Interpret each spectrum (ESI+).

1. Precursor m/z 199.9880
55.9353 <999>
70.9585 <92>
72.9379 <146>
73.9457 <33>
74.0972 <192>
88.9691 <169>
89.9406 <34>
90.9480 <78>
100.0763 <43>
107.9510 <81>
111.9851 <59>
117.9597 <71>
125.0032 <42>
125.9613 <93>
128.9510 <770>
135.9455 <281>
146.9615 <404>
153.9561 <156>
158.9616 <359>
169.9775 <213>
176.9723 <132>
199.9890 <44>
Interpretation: Likely inorganic or metal-containing ion. It comes off at 734 s.

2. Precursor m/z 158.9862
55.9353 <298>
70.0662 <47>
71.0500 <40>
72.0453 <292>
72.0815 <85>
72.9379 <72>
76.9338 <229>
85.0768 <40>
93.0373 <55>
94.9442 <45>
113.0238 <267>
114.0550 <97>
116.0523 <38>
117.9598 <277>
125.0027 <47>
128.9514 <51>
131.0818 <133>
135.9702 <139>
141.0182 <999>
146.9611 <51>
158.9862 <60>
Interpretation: Not annotated. It comes off at 737 s.

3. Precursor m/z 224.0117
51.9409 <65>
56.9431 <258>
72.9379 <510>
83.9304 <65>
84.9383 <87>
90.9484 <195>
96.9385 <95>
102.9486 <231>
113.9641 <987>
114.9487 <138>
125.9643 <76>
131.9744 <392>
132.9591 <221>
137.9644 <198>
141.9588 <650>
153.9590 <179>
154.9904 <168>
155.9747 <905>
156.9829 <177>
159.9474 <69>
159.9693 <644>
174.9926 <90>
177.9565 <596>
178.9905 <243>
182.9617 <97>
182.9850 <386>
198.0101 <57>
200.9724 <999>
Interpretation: Likely inorganic or metal-containing ion. It comes off at 731 s.

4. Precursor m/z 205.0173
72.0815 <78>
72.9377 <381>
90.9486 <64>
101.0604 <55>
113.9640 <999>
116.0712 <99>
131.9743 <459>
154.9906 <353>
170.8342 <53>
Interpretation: Likely inorganic or metal-containing ion. It comes off at 730 s.

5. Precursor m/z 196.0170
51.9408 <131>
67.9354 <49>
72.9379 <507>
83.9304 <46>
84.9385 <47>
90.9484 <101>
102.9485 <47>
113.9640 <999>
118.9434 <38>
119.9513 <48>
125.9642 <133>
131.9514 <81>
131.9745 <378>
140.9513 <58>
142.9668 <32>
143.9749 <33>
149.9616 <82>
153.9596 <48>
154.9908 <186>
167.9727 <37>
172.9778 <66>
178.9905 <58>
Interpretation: Likely inorganic or metal-containing ion. It comes off at 730 s.

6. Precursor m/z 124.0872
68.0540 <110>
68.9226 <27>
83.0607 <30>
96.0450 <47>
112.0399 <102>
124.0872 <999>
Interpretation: The ion is C6H10N3+. A better scan would help confirm this. It comes off at 735 s.

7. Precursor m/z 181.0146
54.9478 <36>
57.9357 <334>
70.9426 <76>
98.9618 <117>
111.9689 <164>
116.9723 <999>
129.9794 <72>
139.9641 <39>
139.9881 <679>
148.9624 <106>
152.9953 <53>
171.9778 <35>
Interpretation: Likely inorganic or metal-containing ion. It comes off at 735 s.

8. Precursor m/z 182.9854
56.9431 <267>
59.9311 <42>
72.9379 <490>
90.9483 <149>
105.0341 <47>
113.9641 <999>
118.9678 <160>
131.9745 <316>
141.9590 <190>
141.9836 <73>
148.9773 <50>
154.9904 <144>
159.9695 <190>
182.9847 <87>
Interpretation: Likely inorganic or metal-containing ion. It comes off at 734 s.

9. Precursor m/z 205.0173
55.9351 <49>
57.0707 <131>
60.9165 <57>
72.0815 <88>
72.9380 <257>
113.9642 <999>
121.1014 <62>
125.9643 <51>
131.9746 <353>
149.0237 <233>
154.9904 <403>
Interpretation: Likely inorganic or metal-containing ion. It comes off at 737 s.

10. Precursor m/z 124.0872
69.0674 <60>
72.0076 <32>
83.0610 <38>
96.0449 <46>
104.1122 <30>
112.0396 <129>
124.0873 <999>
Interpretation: Ion formula probably C6H10N3+. A better scan would help confirm this. It comes off at 729 s.

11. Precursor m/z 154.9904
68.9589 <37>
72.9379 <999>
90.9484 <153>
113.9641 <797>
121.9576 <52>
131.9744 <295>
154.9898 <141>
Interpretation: Likely inorganic or metal-containing ion. It comes off at 734 s.

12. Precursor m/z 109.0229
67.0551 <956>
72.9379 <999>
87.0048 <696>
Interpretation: Likely inorganic or metal-containing ion. A better scan would help confirm this. It comes off at 735 s.

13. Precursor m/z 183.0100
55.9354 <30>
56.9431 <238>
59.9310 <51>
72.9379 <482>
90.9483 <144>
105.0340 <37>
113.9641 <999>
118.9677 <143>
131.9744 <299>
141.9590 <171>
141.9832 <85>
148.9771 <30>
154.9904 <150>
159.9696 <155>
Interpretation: Likely inorganic or metal-containing ion. It comes off at 731 s.

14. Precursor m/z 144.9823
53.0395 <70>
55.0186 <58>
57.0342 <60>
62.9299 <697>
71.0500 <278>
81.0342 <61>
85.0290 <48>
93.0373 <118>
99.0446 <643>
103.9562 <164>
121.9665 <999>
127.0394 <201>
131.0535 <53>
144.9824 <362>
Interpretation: Likely inorganic or metal-containing ion. A better scan would help confirm this. It comes off at 730 s.

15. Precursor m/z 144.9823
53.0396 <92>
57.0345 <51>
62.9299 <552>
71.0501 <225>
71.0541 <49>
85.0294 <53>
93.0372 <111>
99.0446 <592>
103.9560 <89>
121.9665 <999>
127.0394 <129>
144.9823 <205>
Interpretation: Likely inorganic or metal-containing ion. A better scan would help confirm this. It comes off at 736 s.

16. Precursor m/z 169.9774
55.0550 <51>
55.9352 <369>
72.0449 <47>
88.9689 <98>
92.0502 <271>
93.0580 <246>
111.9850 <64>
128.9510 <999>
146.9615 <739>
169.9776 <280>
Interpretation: Likely inorganic or metal-containing ion. It comes off at 731 s.

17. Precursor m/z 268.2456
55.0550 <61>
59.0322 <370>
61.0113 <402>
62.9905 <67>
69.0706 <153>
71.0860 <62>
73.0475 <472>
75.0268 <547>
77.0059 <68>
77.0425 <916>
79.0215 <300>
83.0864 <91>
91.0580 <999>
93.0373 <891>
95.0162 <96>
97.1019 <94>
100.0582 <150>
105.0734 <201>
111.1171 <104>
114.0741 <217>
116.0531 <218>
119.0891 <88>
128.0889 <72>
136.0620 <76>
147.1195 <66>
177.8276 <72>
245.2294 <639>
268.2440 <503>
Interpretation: Unknown. It comes off at 733 s.

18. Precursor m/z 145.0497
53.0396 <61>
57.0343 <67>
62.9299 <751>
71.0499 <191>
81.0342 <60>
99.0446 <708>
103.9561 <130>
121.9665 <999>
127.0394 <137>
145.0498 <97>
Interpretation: The ion is C6H9O4+. Much of the strong signal is not assigned to this ion. It comes off at 732 s.

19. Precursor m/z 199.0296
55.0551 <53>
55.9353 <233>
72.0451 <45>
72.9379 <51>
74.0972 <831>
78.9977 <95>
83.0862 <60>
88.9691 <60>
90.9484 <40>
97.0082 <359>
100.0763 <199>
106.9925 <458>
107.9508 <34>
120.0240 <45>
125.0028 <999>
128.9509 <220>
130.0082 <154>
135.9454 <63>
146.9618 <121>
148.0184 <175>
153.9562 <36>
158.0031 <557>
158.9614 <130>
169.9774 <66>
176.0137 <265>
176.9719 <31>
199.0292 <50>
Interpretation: Unknown. It comes off at 734 s.

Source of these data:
Sample origin: Mus musculus
Mass spectrometer: Q Exactive
Preparation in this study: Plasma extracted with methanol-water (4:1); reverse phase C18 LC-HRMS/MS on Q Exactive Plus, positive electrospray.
Sample metadata: method: C18 positive, Q Exactive Plus; strain: C57Bl/6j; extract: methanol-water (4:1); material: blood plasma; health: healthy; treatment: control diet
Study: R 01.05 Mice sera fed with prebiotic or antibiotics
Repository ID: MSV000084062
